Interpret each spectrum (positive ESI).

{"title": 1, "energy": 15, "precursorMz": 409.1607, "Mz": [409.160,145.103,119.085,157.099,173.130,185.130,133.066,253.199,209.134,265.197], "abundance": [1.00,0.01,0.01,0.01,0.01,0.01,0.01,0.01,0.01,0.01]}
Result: Best ion formula, uncertain: C22H26NaO6+. Observed at 11.7 min.
Assigned peaks: 409.160 C22H26NaO6+ (precursor) | 209.134 C16H17+ | 119.085 C9H11+

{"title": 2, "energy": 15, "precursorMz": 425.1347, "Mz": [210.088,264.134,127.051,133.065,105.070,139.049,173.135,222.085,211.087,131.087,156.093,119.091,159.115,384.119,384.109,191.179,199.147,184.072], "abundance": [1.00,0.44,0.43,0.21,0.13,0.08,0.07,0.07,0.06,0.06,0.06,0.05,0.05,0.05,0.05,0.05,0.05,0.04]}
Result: Best ion formula, uncertain: C22H26KO6+. This ion alone may not settle the call. Observed at 11.7 min.
Assigned peaks: 211.087 C13H16K+ | 199.147 C15H19+ | 191.179 C14H23+ | 133.065 C9H9O+ | 105.070 C8H9+

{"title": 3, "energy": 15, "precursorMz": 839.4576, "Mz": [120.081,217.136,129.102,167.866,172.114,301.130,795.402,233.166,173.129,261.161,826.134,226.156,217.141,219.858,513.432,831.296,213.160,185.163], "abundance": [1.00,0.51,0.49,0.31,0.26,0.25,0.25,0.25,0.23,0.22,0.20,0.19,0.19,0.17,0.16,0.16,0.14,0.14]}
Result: Fragments with one fitting formula: 120.081 C8H10N+. Commonly read as 120.081 (phenylalanine immonium), though other structures fit. The spectrum may be mixed. Observed at 11.8 min.

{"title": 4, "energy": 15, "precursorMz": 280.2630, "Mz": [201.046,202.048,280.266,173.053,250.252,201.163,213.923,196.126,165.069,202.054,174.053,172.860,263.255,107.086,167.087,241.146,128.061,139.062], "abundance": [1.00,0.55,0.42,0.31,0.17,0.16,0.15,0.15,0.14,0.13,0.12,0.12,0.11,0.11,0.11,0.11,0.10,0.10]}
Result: Losses from the precursor: CH2O to 250.252. Fragments with one fitting formula: 107.086 C8H11+. Observed at 11.8 min.

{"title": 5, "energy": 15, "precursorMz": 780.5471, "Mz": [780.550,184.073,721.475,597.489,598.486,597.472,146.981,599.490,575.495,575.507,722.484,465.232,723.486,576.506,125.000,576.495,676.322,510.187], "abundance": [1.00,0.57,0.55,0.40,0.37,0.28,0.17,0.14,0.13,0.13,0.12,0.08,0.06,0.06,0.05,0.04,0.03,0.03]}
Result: Best ion formula, uncertain: C42H80NNaO8P+. Likely class: Glycerophospholipids. Observed at 11.8 min.
Assigned peaks: 780.550 C42H80NNaO8P+ (precursor) | 721.475 C39H71NaO8P+ | 146.981 C2H5NaO4P+

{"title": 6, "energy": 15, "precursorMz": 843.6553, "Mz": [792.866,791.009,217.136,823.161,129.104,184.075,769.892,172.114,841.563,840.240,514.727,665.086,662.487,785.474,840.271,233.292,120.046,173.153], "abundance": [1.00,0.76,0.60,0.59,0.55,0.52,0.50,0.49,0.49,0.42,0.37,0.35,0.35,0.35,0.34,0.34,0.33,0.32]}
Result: No confident match or formula. The spectrum may be mixed. Observed at 11.8 min.

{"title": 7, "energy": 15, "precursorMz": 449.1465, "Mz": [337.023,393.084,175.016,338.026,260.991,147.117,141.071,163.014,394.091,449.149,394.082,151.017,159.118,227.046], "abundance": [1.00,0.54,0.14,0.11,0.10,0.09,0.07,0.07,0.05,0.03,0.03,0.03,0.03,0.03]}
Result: Best ion formula, uncertain: C19H31O8P2+. A better scan would help confirm this. Observed at 11.8 min.
Possible structures for C19H30O8P2 [M+H]+ (probability): CC(C)(C)c1ccc(OP2(=O)OCC3(COP(=O)(O)OC3)CO2)c(C(C)(C)C)c1, p=0.32 | not listed, p=0.68
Assigned peaks: 449.149 C19H31O8P2+ (precursor) | 393.084 C15H23O8P2+ | 337.023 C11H15O8P2+ | 260.991 C5H11O8P2+ | 175.016 C6H8O4P+ | 147.117 C11H15+ | 141.071 C11H9+

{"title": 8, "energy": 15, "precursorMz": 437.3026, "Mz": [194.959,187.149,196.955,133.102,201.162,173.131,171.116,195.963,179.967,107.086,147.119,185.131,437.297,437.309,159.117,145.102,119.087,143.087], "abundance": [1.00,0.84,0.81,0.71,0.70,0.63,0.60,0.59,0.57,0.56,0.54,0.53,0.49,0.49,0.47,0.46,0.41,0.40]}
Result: Best ion formula, uncertain: C29H41O3+. This ion alone may not settle the call. Observed at 11.9 min.

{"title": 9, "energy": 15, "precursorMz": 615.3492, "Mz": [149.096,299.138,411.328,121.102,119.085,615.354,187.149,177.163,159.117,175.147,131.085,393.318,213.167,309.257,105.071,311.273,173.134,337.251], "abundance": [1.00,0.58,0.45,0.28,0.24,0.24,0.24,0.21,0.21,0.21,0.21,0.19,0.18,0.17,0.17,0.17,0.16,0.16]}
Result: Fragments with one fitting formula: 159.117 C12H15+, 131.085 C10H11+, 121.102 C9H13+, 105.071 C8H9+. Observed at 11.9 min.

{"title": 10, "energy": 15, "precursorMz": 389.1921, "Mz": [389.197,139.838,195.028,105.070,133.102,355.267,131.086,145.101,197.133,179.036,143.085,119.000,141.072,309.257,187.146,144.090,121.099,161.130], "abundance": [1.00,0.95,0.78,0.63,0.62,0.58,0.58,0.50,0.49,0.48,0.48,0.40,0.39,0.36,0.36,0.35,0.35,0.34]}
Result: Fragments with one fitting formula: 145.101 C11H13+, 143.085 C11H11+, 133.102 C10H13+, 131.086 C10H11+, 105.070 C8H9+. Observed at 11.9 min.

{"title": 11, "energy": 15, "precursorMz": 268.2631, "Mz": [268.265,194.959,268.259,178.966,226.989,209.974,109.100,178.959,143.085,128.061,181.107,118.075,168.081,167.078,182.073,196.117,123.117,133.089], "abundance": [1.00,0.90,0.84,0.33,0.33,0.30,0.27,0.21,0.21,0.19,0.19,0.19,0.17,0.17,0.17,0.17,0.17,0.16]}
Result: Composition C17H34NO+; not identified further. A better scan would help confirm this. Some main peaks are unassigned, so the spectrum may be mixed. Observed at 11.9 min.

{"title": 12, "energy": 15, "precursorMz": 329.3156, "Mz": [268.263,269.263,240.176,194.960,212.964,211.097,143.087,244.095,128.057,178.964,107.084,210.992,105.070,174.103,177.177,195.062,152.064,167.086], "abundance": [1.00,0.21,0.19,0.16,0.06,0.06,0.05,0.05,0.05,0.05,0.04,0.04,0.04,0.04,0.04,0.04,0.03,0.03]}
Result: [M+H]+ of C19H40N2O2; probably N,N-dimethyl-3-(tetradecanoylamino)propan-1-amine oxide, CCCCCCCCCCCCCC(=O)NCCC[N+](C)(C)[O-] or a near isomer. Likely class: Fatty Acyls. A better scan would help confirm this. Observed at 11.9 min.
Possible structures for C19H40N2O2 [M+H]+ (probability): N,N-dimethyl-3-(tetradecanoylamino)propan-1-amine oxide, CCCCCCCCCCCCCC(=O)NCCC[N+](C)(C)[O-], p=0.76 | not listed, p=0.24
Assigned peaks: 268.263 C17H34NO+ | 107.084 C8H11+

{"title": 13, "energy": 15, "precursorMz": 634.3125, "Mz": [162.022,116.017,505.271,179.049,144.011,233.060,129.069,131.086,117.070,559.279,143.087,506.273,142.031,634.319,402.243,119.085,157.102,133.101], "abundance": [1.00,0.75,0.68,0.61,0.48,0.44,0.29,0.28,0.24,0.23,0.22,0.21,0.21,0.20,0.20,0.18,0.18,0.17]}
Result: Best ion formula, uncertain: C32H48N3O8S+. Observed at 11.9 min.
Assigned peaks: 634.319 C32H48N3O8S+ (precursor) | 162.022 C5H8NO3S+ | 157.102 C12H13+ | 144.011 C5H6NO2S+ | 142.031 C6H8NOS+ | 133.101 C10H13+ | 131.086 C10H11+ | 129.069 C10H9+ | 119.085 C9H11+ | 117.070 C9H9+ | 116.017 C4H6NOS+

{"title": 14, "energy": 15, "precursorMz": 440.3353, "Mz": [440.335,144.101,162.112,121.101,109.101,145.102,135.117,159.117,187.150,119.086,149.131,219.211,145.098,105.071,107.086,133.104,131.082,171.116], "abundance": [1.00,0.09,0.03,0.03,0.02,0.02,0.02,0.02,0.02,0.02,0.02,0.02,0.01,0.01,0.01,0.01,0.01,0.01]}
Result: C25H46NO5+; most likely C25H45NO5 as [M+H]+. No structure assigned. Observed at 12.0 min.
Possible structures for C25H45NO5 [M+H]+ (probability): CCCCCC=CCC=CCCCCCC(O)CC(=O)OC(CCC(=O)[O-])[N+](C)(C)C (in silico), p=0.15 | not listed, p=0.85
Assigned peaks: 440.335 C25H46NO5+ (precursor) | 219.211 C16H27+ | 187.150 C14H19+ | 171.116 C13H15+ | 162.112 C7H16NO3+ | 159.117 C12H15+ | 144.101 C7H14NO2+ | 135.117 C10H15+ | 121.101 C9H13+ | 119.086 C9H11+ | 109.101 C8H13+ | 107.086 C8H11+ | 105.071 C8H9+

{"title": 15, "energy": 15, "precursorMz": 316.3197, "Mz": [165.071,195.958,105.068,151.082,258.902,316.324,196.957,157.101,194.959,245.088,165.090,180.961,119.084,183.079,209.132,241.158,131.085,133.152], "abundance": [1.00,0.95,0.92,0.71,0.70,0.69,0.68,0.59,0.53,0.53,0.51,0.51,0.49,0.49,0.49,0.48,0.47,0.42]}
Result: Best ion formula, uncertain: C19H42NO2+. A better scan would help confirm this. Some main peaks are unassigned, so the spectrum may be mixed. Observed at 12.0 min.

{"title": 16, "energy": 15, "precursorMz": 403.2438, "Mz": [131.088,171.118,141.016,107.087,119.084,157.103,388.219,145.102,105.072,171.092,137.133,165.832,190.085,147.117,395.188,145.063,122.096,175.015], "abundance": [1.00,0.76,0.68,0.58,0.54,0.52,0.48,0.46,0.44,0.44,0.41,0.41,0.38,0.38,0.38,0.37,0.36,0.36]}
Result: Best ion formula, uncertain: C22H36NaO5+. Observed at 12.0 min.

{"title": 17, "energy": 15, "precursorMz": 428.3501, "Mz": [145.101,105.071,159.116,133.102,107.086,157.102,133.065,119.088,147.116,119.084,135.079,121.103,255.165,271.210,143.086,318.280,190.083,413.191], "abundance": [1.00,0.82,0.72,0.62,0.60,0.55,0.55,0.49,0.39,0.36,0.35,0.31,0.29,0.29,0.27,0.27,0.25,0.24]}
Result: Ranked ion formulas (unconfirmed): C28H46NO2+ (71% of fragment height). If right, neutral C28H45NO2, [M+H]+. Assuming C28H46NO2+: fragment formulas: 318.280 C21H36NO+, 159.116 C12H15+, 157.102 C12H13+, 147.116 C11H15+, 145.101 C11H13+, 143.086 C11H11+, 135.079 C9H11O+, 133.102 C10H13+, 133.065 C9H9O+, 119.084 C9H11+, 107.086 C8H11+, 105.071 C8H9+. Observed at 12.0 min.

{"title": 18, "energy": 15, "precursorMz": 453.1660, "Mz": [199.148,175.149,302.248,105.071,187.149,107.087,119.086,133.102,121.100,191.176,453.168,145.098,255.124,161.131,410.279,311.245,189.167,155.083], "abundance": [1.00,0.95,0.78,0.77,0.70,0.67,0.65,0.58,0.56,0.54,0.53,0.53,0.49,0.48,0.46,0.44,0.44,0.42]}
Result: Best ion formula, uncertain: C24H30KO6+. This ion alone may not settle the call. Observed at 12.1 min.

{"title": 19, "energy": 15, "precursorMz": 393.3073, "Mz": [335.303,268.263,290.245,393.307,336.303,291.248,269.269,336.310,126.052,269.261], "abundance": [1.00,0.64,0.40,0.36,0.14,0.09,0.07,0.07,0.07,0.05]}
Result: Best ion formula, uncertain: C21H42N2NaO3+. Observed at 12.1 min.
Possible structures for C21H42N2O3 [M+Na]+ (probability): Myristamidopropyl betaine, CCCCCCCCCCCCCC(=O)NCCC[N+](C)(C)CC(=O)[O-], p=0.50 | not listed, p=0.50
Assigned peaks: 393.307 C21H42N2NaO3+ (precursor) | 335.303 C19H40N2NaO+ | 290.245 C17H33NNaO+ | 268.263 C17H34NO+ | 126.052 C4H9NNaO2+

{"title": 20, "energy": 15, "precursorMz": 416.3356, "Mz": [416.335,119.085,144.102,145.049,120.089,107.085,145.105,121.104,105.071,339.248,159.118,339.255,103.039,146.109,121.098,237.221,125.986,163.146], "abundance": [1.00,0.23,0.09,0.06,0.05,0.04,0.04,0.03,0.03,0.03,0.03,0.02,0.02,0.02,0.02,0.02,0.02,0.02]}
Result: Probably CAR 16:0;O, C23H45NO5, as [M+H]+. A better scan would help confirm this. Observed at 12.1 min.
Assigned peaks: 416.335 C23H46NO5+ (precursor) | 339.255 C20H35O4+ | 237.221 C16H29O+ | 159.118 C12H15+ | 145.049 C6H9O4+ | 144.102 C7H14NO2+ | 119.085 C9H11+ | 107.085 C8H11+ | 105.071 C8H9+ | 103.039 C4H7O3+

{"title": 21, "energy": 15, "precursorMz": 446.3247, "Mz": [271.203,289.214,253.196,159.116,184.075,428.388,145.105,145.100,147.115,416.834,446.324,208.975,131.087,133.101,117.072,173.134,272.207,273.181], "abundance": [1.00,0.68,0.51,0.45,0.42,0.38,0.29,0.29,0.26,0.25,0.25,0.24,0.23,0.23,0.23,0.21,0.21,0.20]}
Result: Fragments with one fitting formula: 133.101 C10H13+, 131.087 C10H11+. Observed at 12.1 min.

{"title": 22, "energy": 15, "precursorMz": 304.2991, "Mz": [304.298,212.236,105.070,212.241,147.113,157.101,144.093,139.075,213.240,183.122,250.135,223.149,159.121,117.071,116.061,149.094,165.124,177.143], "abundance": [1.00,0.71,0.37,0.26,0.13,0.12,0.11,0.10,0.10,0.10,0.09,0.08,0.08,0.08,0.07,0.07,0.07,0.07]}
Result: Best ion formula, uncertain: C21H38N+. Observed at 12.1 min.

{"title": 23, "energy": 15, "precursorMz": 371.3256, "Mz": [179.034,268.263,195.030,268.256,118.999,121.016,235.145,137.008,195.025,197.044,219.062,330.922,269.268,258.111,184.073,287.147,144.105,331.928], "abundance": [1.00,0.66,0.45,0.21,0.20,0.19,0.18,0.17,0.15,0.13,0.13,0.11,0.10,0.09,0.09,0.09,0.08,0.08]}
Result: Best ion formula, uncertain: C21H43N2O3+. A better scan would help confirm this. Some main peaks are unassigned, so the spectrum may be mixed. Observed at 12.1 min.

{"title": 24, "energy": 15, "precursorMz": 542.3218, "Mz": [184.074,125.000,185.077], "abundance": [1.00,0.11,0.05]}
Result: Probably LPC 20:5, C28H48NO7P, as [M+H]+. Observed at 12.2 min.
Assigned peaks: 184.074 C5H15NO4P+ | 125.000 C2H6O4P+

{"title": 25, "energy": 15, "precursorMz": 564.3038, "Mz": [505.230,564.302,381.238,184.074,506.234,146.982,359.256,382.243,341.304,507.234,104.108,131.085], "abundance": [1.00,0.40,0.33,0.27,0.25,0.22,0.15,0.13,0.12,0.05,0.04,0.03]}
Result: C28H48NNaO7P+; most likely C28H48NO7P as [M+Na]+. No structure assigned. Likely class: Glycerophospholipids. Observed at 12.2 min.
Assigned peaks: 564.302 C28H48NNaO7P+ (precursor) | 505.230 C25H39NaO7P+ | 341.304 C21H41O3+ | 146.982 C2H5NaO4P+

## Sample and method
MS platform: Waters SYNAPT G2-S
